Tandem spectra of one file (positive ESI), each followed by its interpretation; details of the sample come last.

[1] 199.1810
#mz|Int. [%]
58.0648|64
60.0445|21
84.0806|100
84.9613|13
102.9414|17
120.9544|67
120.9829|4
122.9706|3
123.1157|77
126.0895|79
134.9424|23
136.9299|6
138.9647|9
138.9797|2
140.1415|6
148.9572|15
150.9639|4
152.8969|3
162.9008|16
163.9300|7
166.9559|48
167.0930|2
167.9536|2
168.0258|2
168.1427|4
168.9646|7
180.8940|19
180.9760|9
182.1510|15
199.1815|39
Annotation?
Tentatively N-(2,2,6,6-tetramethylpiperidin-4-yl)acetamide, CC(=O)NC1CC(C)(C)NC(C)(C)C1 (C11H22N2O, [M+H]+). Retention 200 s.

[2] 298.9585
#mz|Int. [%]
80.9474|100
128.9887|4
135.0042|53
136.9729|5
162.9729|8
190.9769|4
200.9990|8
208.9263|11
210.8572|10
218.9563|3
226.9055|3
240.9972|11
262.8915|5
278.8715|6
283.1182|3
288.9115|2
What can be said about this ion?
Likely inorganic or metal-containing ion. Confidence 0.80. Retention 120 s.

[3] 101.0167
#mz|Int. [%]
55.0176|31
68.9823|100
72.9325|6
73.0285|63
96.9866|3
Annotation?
Unknown. Retention 164 s.

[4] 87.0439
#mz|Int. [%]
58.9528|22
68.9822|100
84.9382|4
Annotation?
Ion formula probably C4H7O2+. This scan alone may not settle the call. Much of the strong signal is not assigned to this ion. Retention 175 s.

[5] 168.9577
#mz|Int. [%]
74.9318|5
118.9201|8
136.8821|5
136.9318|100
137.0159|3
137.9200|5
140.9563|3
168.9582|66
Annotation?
Likely inorganic or metal-containing ion. Confidence 0.80. Retention 157 s.

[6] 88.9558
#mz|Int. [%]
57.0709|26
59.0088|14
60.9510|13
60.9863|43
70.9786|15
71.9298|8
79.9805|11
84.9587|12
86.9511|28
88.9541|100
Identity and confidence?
Likely inorganic or metal-containing ion. Confidence 0.80. Retention 198 s.

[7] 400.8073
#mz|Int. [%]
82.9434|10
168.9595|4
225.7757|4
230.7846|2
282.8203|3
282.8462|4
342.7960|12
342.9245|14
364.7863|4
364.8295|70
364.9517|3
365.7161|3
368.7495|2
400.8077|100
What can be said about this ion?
Likely inorganic or metal-containing ion. This scan alone may not settle the call. Confidence 0.69. Retention 90 s.

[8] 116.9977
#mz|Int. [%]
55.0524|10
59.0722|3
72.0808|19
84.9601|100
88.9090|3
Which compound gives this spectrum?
Likely inorganic or metal-containing ion. This scan alone may not settle the call. Confidence 0.57. Retention 104 s.

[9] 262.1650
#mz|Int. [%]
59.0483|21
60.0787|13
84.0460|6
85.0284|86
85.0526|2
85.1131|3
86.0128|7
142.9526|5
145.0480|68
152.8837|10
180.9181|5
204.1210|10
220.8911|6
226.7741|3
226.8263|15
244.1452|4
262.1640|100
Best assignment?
The ion is C12H24NO5+. This scan alone may not settle the call. Retention 201 s.

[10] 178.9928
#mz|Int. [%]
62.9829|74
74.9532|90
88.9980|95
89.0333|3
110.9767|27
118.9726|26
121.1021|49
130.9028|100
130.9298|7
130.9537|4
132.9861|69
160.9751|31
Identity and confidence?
Neutral losses: CH2O2 to 132.9861. Retention 96 s.

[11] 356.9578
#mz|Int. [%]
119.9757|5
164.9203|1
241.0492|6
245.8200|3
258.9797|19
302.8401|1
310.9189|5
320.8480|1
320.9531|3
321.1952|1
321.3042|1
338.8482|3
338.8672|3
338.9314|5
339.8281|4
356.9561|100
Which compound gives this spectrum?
Likely inorganic or metal-containing ion. This scan alone may not settle the call. Confidence 0.64. Retention 142 s.

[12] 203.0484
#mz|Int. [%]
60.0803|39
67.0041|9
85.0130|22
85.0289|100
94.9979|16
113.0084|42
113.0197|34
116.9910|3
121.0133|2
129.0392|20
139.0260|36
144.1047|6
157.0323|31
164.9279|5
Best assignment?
Not annotated. Retention 116 s.

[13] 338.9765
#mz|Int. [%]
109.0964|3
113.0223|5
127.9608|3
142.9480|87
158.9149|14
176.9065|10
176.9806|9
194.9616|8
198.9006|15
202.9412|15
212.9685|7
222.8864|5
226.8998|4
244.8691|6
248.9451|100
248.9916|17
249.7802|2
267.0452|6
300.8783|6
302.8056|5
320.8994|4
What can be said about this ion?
Likely inorganic or metal-containing ion. Confidence 0.80. Retention 116 s.

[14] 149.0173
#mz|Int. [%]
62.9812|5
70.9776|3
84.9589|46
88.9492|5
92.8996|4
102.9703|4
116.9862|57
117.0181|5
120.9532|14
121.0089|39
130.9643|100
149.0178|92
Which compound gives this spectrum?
Likely inorganic or metal-containing ion. Confidence 0.80. Retention 174 s.

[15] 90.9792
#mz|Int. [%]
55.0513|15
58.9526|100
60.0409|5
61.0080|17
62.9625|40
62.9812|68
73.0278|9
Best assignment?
Likely inorganic or metal-containing ion. Confidence 0.80. Retention 155 s.

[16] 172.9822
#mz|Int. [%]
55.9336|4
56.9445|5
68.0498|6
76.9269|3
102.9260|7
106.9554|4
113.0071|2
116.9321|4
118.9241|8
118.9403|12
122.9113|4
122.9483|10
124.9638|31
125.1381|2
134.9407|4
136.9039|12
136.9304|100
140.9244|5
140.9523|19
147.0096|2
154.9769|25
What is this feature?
Likely inorganic or metal-containing ion. Confidence 0.80. Retention 204 s.

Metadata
Sample origin: Mus musculus
Instrument: 6545 Q-TOF LC/MS
Extract: chloroform-methanol-water (1:3:1)
Material: bronchoalveolar lavage fluid
Treatment: LPS, no vesicle treatment
Latitude and longitude as deposited: 40.00 N, 83.02 W
Health: ARDS (acute respiratory distress syndrome)
Dataset: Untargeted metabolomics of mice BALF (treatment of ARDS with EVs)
